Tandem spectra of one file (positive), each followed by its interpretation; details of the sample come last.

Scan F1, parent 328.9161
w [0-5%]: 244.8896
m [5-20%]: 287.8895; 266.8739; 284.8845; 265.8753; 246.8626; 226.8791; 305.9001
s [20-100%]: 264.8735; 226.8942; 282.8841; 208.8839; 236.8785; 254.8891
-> Reads as inorganic or metal-containing ion. tR 7.8 min.

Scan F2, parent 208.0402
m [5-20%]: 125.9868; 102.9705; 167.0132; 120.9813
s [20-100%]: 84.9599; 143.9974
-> Reads as calcium adduct ion (CaC7H10N3O2+). tR 7.8 min.

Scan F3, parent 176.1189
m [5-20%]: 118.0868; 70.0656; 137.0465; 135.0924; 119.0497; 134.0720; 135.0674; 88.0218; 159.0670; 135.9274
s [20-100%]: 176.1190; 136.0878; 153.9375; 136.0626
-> Composition C10H14N3+; not identified further. This scan alone may not settle the call. tR 7.7 min.

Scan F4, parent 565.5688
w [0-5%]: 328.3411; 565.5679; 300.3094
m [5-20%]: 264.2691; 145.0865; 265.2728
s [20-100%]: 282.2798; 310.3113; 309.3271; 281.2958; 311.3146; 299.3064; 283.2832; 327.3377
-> Likely N-[2-(hexadecanoylamino)ethyl]octadecanamide, CCCCCCCCCCCCCCCCCC(=O)NCCNC(=O)CCCCCCCCCCCCCCC or a close isomer (C36H72N2O2, [M+H]+). Likely class: Fatty Acyls. tR 7.7 min.
Annotated peaks: 565.5679 C36H73N2O2+ (precursor); 327.3377 C20H43N2O+; 310.3113 C20H40NO+; 309.3271 C20H41N2+; 299.3064 C18H39N2O+; 282.2798 C18H36NO+; 281.2958 C18H37N2+; 264.2691 C18H34N+
Chance of each structure for C36H72N2O2 [M+H]+: N-[2-(hexadecanoylamino)ethyl]octadecanamide, CCCCCCCCCCCCCCCCCC(=O)NCCNC(=O)CCCCCCCCCCCCCCC: 0.73; other: 0.27

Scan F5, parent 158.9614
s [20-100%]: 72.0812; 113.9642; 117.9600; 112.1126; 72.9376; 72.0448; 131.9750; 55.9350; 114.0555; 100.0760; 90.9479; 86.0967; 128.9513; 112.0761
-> Reads as inorganic or metal-containing ion. This scan alone may not settle the call. tR 7.8 min.

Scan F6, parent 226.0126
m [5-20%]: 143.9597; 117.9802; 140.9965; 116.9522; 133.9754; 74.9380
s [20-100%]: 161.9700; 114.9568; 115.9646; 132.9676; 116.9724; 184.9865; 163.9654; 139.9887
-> Reads as inorganic or metal-containing ion. tR 7.7 min.

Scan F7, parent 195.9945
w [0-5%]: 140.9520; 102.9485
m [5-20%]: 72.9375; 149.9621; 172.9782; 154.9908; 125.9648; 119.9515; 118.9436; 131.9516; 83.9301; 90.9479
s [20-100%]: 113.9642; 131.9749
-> Reads as inorganic or metal-containing ion. tR 7.9 min.

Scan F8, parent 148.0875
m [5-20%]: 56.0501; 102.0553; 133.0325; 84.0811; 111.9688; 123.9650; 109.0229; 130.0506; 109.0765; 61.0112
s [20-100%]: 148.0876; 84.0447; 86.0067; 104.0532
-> Ion formula probably C8H10N3+. The call may need more than this one scan. tR 7.7 min.

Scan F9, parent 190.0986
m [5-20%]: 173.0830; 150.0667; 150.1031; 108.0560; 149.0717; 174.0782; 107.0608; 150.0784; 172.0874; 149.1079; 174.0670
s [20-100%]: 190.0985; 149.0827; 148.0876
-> Ion formula probably C10H12N3O+. This scan alone may not settle the call. tR 7.7 min.
Annotated peaks: 190.0985 C10H12N3O+ (precursor); 174.0670 C9H8N3O+ loss of CH4; 172.0874 C10H10N3+ loss of H2O; 150.0784 C8H10N2O+•; 150.0667 C7H8N3O+ loss of C3H4; 149.0717 C8H9N2O+ loss of C2H3N; 148.0876 C8H10N3+ loss of C2H2O; 108.0560 C5H6N3+ loss of C5H6O; 107.0608 C6H7N2+ loss of C4H5NO

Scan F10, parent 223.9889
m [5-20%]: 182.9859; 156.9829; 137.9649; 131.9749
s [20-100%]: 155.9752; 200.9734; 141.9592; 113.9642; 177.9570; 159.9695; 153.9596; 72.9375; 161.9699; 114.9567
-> Reads as inorganic or metal-containing ion. tR 7.7 min.

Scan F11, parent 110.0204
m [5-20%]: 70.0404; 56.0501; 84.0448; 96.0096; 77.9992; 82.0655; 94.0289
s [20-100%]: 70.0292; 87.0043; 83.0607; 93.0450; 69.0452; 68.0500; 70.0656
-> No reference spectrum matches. No formula scored well. By mass alone: 70.0292 C3H4NO+. tR 7.7 min.

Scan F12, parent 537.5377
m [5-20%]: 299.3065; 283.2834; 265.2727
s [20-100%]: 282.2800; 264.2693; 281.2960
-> Ion formula probably C34H69N2O2+. tR 7.6 min.
Annotated peaks: 299.3065 C18H39N2O+; 282.2800 C18H36NO+; 281.2960 C18H37N2+; 264.2693 C18H34N+
Chance of each structure for C34H68N2O2 [M+H]+: N-[2-(hexadecanoylamino)ethyl]hexadecanamide, CCCCCCCCCCCCCCCC(=O)NCCNC(=O)CCCCCCCCCCCCCCC: 0.17; N-(2-aminoethyl)-N-hexadecanoylhexadecanamide, CCCCCCCCCCCCCCCC(=O)N(CCN)C(=O)CCCCCCCCCCCCCCC: 0.04; other: 0.79

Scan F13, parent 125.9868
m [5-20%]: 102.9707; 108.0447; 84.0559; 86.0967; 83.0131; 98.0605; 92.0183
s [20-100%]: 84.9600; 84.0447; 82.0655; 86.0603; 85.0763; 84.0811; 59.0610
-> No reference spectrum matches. No formula scored well. tR 7.8 min.

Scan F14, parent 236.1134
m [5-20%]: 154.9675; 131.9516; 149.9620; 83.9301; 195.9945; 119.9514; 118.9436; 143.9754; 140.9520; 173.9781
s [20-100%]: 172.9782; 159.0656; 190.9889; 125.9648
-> Composition C9H18NO6+; not identified further. Some main peaks are unassigned, so the spectrum may be mixed. tR 7.9 min.

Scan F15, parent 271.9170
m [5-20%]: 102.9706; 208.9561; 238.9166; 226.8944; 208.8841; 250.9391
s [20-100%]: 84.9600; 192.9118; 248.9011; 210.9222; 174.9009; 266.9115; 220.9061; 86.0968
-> Reads as inorganic or metal-containing ion. tR 7.8 min.

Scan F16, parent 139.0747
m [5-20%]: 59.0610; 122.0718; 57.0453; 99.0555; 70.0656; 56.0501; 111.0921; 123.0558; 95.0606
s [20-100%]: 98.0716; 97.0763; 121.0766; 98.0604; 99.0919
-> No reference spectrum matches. No formula scored well. By mass alone: 123.0558 C6H7N2O+, 122.0718 C6H8N3+, 99.0555 C4H7N2O+, 98.0716 C4H8N3+, 98.0604 C5H8NO+, 97.0763 C5H9N2+, 95.0606 C5H7N2+, 70.0656 C4H8N+, 59.0610 C2H7N2+. tR 7.7 min.

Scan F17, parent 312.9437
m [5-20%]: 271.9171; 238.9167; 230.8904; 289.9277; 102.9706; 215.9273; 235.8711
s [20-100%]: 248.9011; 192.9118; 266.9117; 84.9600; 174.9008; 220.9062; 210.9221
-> Reads as inorganic or metal-containing ion. tR 7.8 min.

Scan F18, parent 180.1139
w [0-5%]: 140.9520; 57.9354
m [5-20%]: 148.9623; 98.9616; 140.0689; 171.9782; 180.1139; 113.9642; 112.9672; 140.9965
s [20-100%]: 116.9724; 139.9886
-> Ion formula probably C9H14N3O+. This scan alone may not settle the call. Some main peaks are unassigned, so the spectrum may be mixed. tR 7.7 min.

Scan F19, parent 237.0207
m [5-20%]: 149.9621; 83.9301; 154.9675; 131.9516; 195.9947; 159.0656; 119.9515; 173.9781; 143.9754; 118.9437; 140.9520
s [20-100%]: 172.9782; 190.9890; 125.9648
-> Reads as inorganic or metal-containing ion. tR 7.9 min.

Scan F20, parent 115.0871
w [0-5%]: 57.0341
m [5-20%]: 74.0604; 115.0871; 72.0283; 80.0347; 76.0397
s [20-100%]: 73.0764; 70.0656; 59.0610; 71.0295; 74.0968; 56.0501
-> Ion C5H11N2O+, likely [M+H]+ of C5H10N2O; structure open. tR 7.7 min.
Annotated peaks: 115.0871 C5H11N2O+ (precursor); 74.0604 C3H8NO+ loss of C2H3N; 73.0764 C3H9N2+ loss of C2H2O; 70.0656 C4H8N+ loss of CH3NO; 59.0610 C2H7N2+ loss of C3H4O; 57.0341 C3H5O+ loss of C2H6N2; 56.0501 C3H6N+ loss of C2H5NO

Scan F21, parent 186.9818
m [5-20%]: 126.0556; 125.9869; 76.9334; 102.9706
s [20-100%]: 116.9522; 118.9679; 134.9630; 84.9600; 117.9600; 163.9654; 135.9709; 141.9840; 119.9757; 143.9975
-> Reads as inorganic or metal-containing ion. tR 7.8 min.

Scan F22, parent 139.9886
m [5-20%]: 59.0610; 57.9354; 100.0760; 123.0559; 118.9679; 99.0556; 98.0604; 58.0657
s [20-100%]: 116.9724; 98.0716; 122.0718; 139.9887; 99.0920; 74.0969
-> Reads as inorganic or metal-containing ion. This scan alone may not settle the call. tR 7.7 min.

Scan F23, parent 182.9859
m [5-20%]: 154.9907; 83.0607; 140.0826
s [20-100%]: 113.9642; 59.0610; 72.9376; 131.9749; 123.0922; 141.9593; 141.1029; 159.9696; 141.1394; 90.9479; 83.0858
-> Reads as inorganic or metal-containing ion. This scan alone may not settle the call. tR 7.7 min.

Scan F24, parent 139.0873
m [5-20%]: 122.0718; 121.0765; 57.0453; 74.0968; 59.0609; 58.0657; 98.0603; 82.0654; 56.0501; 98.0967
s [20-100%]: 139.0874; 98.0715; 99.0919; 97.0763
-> Ion formula probably C7H11N2O+. This scan alone may not settle the call. tR 7.7 min.
Annotated peaks: 139.0874 C7H11N2O+ (precursor); 121.0765 C7H9N2+ loss of H2O; 98.0603 C5H8NO+ loss of C2H3N; 97.0763 C5H9N2+ loss of C2H2O; 82.0654 C5H8N+ loss of C2H3NO; 59.0609 C2H7N2+ loss of C5H4O; 58.0657 C3H8N+ loss of C4H3NO; 57.0453 C2H5N2+ loss of C5H6O; 56.0501 C3H6N+ loss of C4H5NO

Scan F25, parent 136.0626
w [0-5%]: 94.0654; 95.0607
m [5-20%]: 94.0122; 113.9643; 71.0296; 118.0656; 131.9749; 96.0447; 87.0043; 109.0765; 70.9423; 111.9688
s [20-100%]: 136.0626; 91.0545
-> Ion formula probably C5H6N5+. tR 7.9 min.

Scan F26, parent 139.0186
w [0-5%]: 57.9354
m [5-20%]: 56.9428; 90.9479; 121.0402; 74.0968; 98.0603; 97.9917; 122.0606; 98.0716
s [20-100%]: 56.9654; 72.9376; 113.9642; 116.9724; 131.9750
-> Reads as inorganic or metal-containing ion. This scan alone may not settle the call. tR 7.8 min.

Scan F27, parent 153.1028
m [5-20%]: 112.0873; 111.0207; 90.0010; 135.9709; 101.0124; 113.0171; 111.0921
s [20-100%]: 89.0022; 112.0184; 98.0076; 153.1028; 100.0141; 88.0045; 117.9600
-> Ion formula probably C8H13N2O+. This scan alone may not settle the call. Some main peaks are unassigned, so the spectrum may be mixed. tR 7.7 min.

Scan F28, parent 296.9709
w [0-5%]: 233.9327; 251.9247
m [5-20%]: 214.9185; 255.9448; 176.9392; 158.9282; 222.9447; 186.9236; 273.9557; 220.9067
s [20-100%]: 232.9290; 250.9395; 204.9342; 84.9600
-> Reads as inorganic or metal-containing ion. tR 7.8 min.

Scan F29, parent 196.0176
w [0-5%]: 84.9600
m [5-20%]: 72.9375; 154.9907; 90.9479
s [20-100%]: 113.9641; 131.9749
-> Reads as inorganic or metal-containing ion. tR 7.8 min.

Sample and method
Species: Mus musculus
Acquired on: Q-Exactive
Preparation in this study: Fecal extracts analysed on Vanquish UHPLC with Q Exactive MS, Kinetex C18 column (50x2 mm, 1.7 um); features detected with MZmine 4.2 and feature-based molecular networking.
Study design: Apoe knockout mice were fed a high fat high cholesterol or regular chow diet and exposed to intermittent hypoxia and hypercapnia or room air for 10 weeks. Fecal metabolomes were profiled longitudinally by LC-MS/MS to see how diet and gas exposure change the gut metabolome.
Material: feces
Genotype: Apoe knockout
Title: ApoEKO IHC mousegut
MassIVE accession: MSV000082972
